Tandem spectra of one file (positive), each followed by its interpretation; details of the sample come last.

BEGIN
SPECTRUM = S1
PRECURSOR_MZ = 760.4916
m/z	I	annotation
623.505	100	C41H67O4+
184.074	89
624.505	22
339.292	21
619.474	15	C41H63O4+
760.493	14	precursor
164.008	10
620.480	8	C37H67NO4P+
717.447	8	C41H66O8P+ (C2H5N lost)
757.000	7
END
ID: Best ion formula, uncertain: C43H71NO8P+. A better scan would help confirm this. Observed at 10.6 min.

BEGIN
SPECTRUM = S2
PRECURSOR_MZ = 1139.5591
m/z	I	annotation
385.274	100
570.284	72
386.278	25
571.287	23
552.273	16
311.237	15
106.050	14	C3H8NO3+
398.270	10
260.053	9
173.021	9	C3H10O6P+
END
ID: Probably LPS 22:6, C28H44NO9P, as [2M+H]+. Another ion of the same compound would help confirm this. Observed at 6.7 min.

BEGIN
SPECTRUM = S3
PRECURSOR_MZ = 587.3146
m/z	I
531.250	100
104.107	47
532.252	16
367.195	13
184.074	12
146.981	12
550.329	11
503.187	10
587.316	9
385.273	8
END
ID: Best ion formula, uncertain: C26H52O12P+. A better scan would help confirm this. Some main peaks are unassigned, so the spectrum may be mixed. Observed at 6.9 min.

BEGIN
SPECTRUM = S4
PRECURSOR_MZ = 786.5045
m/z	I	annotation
649.519	100	C41H70NaO4+
645.485	39
786.505	31	precursor
650.524	26
743.463	24	C41H69NaO8P+ (C2H5N lost)
164.007	19	C2H8NNaO4P+
646.491	18
623.502	16
744.466	12
120.965	9
END
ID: Best ion formula, uncertain: C43H74NNaO8P+. Observed at 13.1 min.

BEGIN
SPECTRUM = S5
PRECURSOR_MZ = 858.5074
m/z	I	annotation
717.486	100
858.506	86	precursor
718.491	56
164.008	53	C2H8NNaO4P+
815.465	45	C47H69NaO8P+ (C2H5N lost)
184.073	42
816.466	24
695.504	21
120.966	19
487.223	13
END
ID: Best ion formula, uncertain: C49H74NNaO8P+. Observed at 10.0 min.

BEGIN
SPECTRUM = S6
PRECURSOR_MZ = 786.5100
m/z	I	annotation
184.073	100
645.487	48
786.507	43	precursor
164.009	36	C2H8NNaO4P+
743.464	23	C41H69NaO8P+ (C2H5N lost)
646.488	21
647.503	16
623.502	13
649.518	11	C41H70NaO4+
744.468	9
END
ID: Composition C43H74NNaO8P+; not identified further. Observed at 10.6 min.

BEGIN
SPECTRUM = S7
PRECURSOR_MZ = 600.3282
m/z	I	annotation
184.072	100
554.291	32	C28H45NO8P+ (C2H6O lost)
104.107	22	C5H14NO+
555.287	12
566.320	7
582.322	5	C30H49NO8P+ (H2O lost)
536.285	4
185.074	4
583.331	3
556.293	3
END
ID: Probably PC 22:5;O, C30H50NO9P, as [M+H]+. Observed at 6.0 min.

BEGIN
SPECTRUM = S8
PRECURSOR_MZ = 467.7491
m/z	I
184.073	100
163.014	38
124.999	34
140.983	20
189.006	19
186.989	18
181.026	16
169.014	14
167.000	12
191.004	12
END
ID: Not annotated. Observed at 10.2 min.

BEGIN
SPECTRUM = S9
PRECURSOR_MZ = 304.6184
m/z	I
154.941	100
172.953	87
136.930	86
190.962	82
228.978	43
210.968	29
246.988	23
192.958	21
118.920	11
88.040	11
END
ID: Likely inorganic or metal-containing ion. Observed at 6.7 min.

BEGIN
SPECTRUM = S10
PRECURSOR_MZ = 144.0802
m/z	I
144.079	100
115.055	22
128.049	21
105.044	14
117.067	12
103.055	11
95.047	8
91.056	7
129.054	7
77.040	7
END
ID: Best ion formula, uncertain: C10H10N+. Possibly formed in the source. Observed at 2.4 min.

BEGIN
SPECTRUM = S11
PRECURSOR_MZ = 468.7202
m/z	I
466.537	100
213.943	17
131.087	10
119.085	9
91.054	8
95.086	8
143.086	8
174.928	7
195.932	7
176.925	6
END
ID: Fragments with one fitting formula: 143.086 C11H11+, 95.086 C7H11+. Observed at 10.1 min.

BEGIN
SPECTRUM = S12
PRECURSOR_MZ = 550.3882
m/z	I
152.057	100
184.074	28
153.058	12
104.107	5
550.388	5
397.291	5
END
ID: Best ion formula, uncertain: C28H57NO7P+. Observed at 7.8 min.

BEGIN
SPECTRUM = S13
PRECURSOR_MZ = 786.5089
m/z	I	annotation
649.522	100	C41H70NaO4+
645.485	89
264.269	85	C18H34N+
786.507	83	precursor
743.464	50	C41H69NaO8P+ (C2H5N lost)
164.009	42	C2H8NNaO4P+
646.489	38
623.509	31
650.523	31
120.965	24
END
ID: Best ion formula, uncertain: C43H74NNaO8P+. Observed at 11.7 min.

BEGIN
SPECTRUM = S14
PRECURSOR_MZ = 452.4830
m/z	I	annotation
452.484	100	precursor
200.202	9	C12H26NO+
228.232	5	C14H30NO+
284.293	2	C18H38NO+
256.258	2
END
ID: Best ion formula, uncertain: C30H62NO+. A better scan would help confirm this. Observed at 12.2 min.
Structure candidates for C30H61NO [M+H]+, most likely first: N-octadecyldodecanamide, CCCCCCCCCCCCCCCCCCNC(=O)CCCCCCCCCCC, p=29%; 2-decyl-3-methylnonadecanamide, CCCCCCCCCCCCCCCCC(C)C(CCCCCCCCCC)C(N)=O, p=7%; N-hexadecyltetradecanamide, CCCCCCCCCCCCCCCCNC(=O)CCCCCCCCCCCCC, p=6%; N-tetradecylhexadecanamide, CCCCCCCCCCCCCCCC(=O)NCCCCCCCCCCCCCC, p=3%; not listed, p=55%

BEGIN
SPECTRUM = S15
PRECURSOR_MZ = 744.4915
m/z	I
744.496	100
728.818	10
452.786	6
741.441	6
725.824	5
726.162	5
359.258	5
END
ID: Composition C41H72NNaO7P+; not identified further. Another ion of the same compound would help confirm this. Observed at 12.7 min.

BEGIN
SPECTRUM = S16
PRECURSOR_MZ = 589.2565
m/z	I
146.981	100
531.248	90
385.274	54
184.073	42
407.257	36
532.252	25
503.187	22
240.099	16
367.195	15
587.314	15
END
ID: Unassigned. Observed at 6.7 min.

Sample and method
Source given for the study: food metagenome
Instrument: maXis
Sample: extract: ethanol-water (19:1); setting: solid material, frozen; method: C18 reverse phase UHPLC, ESI positive, Bruker maXis impact HD; material: Trout_raw
Dataset: GFOP - Food - Beverage - Data set 1
Accession: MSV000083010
